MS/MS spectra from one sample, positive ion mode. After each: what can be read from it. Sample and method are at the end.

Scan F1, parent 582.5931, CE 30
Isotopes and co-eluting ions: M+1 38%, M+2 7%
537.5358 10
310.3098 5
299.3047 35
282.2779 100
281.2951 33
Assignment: Tentatively N-[2-(hexadecanoylamino)ethyl]octadecanamide, CCCCCCCCCCCCCCCCCC(=O)NCCNC(=O)CCCCCCCCCCCCCCC or a related isomer (C36H72N2O2, [M+NH4]+). Confidence 0.65. tR 20.6 min.
Ranked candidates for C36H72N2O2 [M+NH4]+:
  N-[2-(hexadecanoylamino)ethyl]octadecanamide, CCCCCCCCCCCCCCCCCC(=O)NCCNC(=O)CCCCCCCCCCCCCCC, p=0.65
  other, p=0.35
Peak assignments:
  m/z 281.2951 C18H37N2+
  m/z 282.2779 C18H36NO+
  m/z 299.3047 C18H39N2O+
  m/z 310.3098 C20H40NO+
  m/z 537.5358 C34H69N2O2+ (loss of C2H7N)

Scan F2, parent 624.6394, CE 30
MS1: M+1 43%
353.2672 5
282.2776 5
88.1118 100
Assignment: Small ions: 88.1118 C5H14N+. Tentative formulas, best first: C39H82N3O2+, score 0.44. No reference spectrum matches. tR 20.5 min.

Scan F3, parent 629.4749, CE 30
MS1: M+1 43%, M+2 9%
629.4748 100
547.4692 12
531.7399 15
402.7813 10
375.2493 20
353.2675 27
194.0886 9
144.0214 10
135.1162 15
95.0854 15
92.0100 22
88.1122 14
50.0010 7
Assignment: Best ion formula, uncertain: C37H66NaO6+. tR 20.5 min.
Peak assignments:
  m/z 95.0854 C7H11+
  m/z 135.1162 C10H15+
  m/z 353.2675 C21H37O4+
  m/z 375.2493 C21H36NaO4+
  m/z 629.4748 C37H66NaO6+ precursor

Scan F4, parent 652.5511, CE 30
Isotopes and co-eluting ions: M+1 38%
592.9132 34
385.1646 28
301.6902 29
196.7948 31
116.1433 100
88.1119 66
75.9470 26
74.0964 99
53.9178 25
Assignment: Best ion formula, uncertain: C39H74NO6+. Confidence 0.66. tR 20.5 min.

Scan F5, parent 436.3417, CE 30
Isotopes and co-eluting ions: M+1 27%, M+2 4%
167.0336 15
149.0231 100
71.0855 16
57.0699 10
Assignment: Ion C26H46NO4+, likely [M+NH4]+ of C26H42O4; structure open. Likely class: Benzene and substituted derivatives. Confidence 0.93. tR 20.6 min.
Ranked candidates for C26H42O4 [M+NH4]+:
  Dinonyl phthalate, CCCCCCCCCOC(=O)c1ccccc1C(=O)OCCCCCCCCC, p=0.11
  Octyl decyl phthalate, CCCCCCCCCCOC(=O)c1ccccc1C(=O)OCCCCCCCC, p=0.05
  1-O-heptyl 2-O-undecyl benzene-1,2-dicarboxylate, CCCCCCCCCCCOC(=O)c1ccccc1C(=O)OCCCCCCC, p=0.04
  bis(2-ethylheptyl) benzene-1,2-dicarboxylate, CCCCCC(CC)COC(=O)c1ccccc1C(=O)OCC(CC)CCCCC, p=0.03
  other, p=0.77
Peak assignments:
  m/z 57.0699 C4H9+
  m/z 71.0855 C5H11+
  m/z 149.0231 C8H5O3+
  m/z 167.0336 C8H7O4+

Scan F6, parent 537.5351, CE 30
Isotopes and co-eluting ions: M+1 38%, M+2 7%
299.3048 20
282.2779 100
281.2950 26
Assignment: Tentatively N-[2-(hexadecanoylamino)ethyl]hexadecanamide, CCCCCCCCCCCCCCCC(=O)NCCNC(=O)CCCCCCCCCCCCCCC or a related isomer (C34H68N2O2, [M+H]+). Likely class: Fatty Acyls. Confidence 0.58. tR 20.6 min.
Ranked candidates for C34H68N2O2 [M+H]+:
  N-[2-(hexadecanoylamino)ethyl]hexadecanamide, CCCCCCCCCCCCCCCC(=O)NCCNC(=O)CCCCCCCCCCCCCCC, p=0.58
  2-hexyl-N-[2-(2-hexyldecanoylamino)ethyl]decanamide, CCCCCCCCC(CCCCCC)C(=O)NCCNC(=O)C(CCCCCC)CCCCCCCC, p=0.04
  other, p=0.38
Peak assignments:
  m/z 281.2950 C18H37N2+
  m/z 282.2779 C18H36NO+
  m/z 299.3048 C18H39N2O+

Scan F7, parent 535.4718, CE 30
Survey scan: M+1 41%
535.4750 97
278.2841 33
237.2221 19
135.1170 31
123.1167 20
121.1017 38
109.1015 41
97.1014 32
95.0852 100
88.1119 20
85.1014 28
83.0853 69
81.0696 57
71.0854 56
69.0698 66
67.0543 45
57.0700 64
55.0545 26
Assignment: Small ions: 135.1170 C10H15+, 123.1167 C9H15+, 97.1014 C7H13+, 95.0852 C7H11+, 88.1119 C5H14N+, 85.1014 C6H13+, 83.0853 C6H11+, 81.0696 C6H9+, 71.0854 C5H11+, 69.0698 C5H9+, 67.0543 C5H7+, 57.0700 C4H9+, 55.0545 C4H7+. No formula scored well. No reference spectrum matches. tR 20.4 min.

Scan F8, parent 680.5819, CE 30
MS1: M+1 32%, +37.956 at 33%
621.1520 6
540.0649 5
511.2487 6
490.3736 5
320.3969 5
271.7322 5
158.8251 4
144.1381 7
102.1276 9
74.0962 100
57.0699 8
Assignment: Best ion formula, uncertain: C41H78NO6+. Confidence 0.51. tR 20.6 min.
Peak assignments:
  m/z 57.0699 C4H9+
  m/z 74.0962 C4H12N+
  m/z 102.1276 C6H16N+
  m/z 144.1381 C8H18NO+

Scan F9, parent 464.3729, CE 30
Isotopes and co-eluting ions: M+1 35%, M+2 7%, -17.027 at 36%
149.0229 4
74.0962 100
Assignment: Best ion formula, uncertain: C28H50NO4+. Confidence 0.78. tR 20.4 min.
Peak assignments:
  m/z 74.0962 C4H12N+
  m/z 149.0229 C8H5O3+

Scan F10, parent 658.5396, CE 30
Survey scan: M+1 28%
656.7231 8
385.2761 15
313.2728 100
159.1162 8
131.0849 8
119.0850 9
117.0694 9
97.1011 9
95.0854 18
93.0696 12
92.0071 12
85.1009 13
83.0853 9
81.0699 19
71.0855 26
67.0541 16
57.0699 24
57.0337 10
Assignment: Ion C41H72NO5+, likely [M+NH4]+ of C41H68O5; structure open. Likely class: Glycerolipids. Confidence 0.92. tR 20.6 min.
Peak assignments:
  m/z 57.0337 C3H5O+
  m/z 57.0699 C4H9+
  m/z 67.0541 C5H7+
  m/z 71.0855 C5H11+
  m/z 81.0699 C6H9+
  m/z 83.0853 C6H11+
  m/z 85.1009 C6H13+
  m/z 93.0696 C7H9+
  m/z 95.0854 C7H11+
  m/z 97.1011 C7H13+
  m/z 117.0694 C9H9+
  m/z 119.0850 C9H11+
  m/z 131.0849 C10H11+
  m/z 159.1162 C12H15+
  m/z 313.2728 C19H37O3+

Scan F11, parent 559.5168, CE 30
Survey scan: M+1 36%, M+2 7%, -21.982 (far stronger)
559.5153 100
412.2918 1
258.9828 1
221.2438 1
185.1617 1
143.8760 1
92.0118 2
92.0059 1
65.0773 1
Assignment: Ion formula C34H68N2NaO2+; adduct and structure open. This ion alone may not settle the call. tR 20.5 min.

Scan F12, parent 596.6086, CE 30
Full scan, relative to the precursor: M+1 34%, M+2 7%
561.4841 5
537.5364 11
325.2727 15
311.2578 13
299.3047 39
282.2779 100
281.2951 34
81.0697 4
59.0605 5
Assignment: Tentative formulas, best first: C37H78N3O2+, score 0.21. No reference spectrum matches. tR 20.5 min.

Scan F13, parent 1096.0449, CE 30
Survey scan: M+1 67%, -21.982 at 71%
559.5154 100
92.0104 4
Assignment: Ion formula C68H136N4NaO4+; adduct and structure open. This ion alone may not settle the call. Much of the strong signal is not assigned to this ion. tR 20.6 min.

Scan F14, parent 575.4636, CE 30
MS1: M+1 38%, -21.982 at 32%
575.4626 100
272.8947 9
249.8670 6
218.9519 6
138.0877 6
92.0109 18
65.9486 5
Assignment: Ion formula C34H64NaO5+; adduct and structure open. This ion alone may not settle the call. tR 20.4 min.

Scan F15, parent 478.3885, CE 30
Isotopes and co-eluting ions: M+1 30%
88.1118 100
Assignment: Best ion formula, uncertain: C29H52NO4+. Confidence 0.81. tR 20.4 min.
Peak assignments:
  m/z 88.1118 C5H14N+

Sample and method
Organism: Mus musculus
Instrument: Thermo Q Exactive Orbitrap
Sample: time: 96 h; treatment: branched-chain fatty acid mix (iso-FA 16:0, iso-FA 17:0, anteiso-FA 17:0); strain: 3T3-L1; material: differentiated adipocytes (cultured cells); genotype: wild type; dose: 100 uM
Study: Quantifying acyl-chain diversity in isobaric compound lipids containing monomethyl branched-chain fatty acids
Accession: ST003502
